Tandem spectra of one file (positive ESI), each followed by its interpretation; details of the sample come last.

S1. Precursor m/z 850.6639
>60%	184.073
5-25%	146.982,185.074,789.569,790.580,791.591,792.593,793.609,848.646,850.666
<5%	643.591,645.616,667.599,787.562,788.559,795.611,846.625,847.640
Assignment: Likely formula C50H92NO7P ([M+H]+, ion C50H93NO7P+). Confidence 0.74. It comes off at 13.2 min.
Peak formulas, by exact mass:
m/z 791.591 C47H84O7P+
m/z 793.609 C47H86O7P+
m/z 850.666 C50H93NO7P+ precursor

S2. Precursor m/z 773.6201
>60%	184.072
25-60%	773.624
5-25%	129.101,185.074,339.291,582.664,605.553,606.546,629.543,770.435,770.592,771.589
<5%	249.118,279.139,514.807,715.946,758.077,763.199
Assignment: Ion formula probably C44H87NO7P+. The selected precursor is its M+1 isotope peak. Confidence 0.62. It comes off at 13.5 min.

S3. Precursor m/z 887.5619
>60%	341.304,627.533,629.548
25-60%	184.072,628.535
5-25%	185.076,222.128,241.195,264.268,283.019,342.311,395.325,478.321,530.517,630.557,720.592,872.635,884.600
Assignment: A weak lead: PI 38:4, C47H83O13P, [M+H]+. Confidence 0.52. It comes off at 13.4 min.
Peak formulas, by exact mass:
m/z 241.195 C18H25+
m/z 341.304 C21H41O3+
m/z 627.533 C41H71O4+
m/z 629.548 C41H73O4+
m/z 630.557 C41H74O4+•

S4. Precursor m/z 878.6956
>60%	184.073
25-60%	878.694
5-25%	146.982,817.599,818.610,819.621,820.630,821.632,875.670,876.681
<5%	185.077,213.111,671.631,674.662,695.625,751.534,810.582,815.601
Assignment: Probably PC O-44:5, C52H96NO7P, as [M+H]+. A better scan would help confirm this. Confidence 0.79. It comes off at 13.2 min.
Peak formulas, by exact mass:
m/z 671.631 C45H83O3+
m/z 819.621 C49H88O7P+
m/z 878.694 C52H97NO7P+ precursor

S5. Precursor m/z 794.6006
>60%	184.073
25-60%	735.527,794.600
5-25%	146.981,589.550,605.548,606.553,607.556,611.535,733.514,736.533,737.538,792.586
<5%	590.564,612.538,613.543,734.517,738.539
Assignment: Ion formula C46H85NO7P+; adduct and structure open. A better scan would help confirm this. It comes off at 13.2 min.

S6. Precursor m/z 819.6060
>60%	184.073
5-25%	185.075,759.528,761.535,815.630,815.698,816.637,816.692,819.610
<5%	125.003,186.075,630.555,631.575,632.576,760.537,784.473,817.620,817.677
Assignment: A weak lead: PC O-40:7, C48H84NO7P, [M+H]+. The selected precursor is its M+1 isotope peak. Confidence 0.67. It comes off at 13.3 min.

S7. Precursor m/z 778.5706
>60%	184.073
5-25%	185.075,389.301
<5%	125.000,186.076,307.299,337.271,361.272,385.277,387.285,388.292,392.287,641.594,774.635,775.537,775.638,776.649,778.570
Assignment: Ion formula probably C45H81NO7P+. Confidence 0.76. It comes off at 13.3 min.
Peak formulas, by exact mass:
m/z 361.272 C23H37O3+
m/z 778.570 C45H81NO7P+ precursor

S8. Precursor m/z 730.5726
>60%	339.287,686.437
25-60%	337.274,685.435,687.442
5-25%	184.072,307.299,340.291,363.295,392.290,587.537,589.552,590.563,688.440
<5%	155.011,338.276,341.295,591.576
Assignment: Ion formula C41H81NO7P+; adduct and structure open. Much of the strong signal is not assigned to this ion. It comes off at 13.1 min.

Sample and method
Source: Homo sapiens
Acquired on: maXis
Preparation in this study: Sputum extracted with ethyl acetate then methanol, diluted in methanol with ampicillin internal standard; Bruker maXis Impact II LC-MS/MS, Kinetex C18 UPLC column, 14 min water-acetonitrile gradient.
Run details: method: Bruker maXis Impact II, C18 reversed-phase LC-MS/MS; clinical group: cystic fibrosis; extract: ethyl acetate and methanol; material: sputum
Study: Longitudinal CF Sputum Samples
Repository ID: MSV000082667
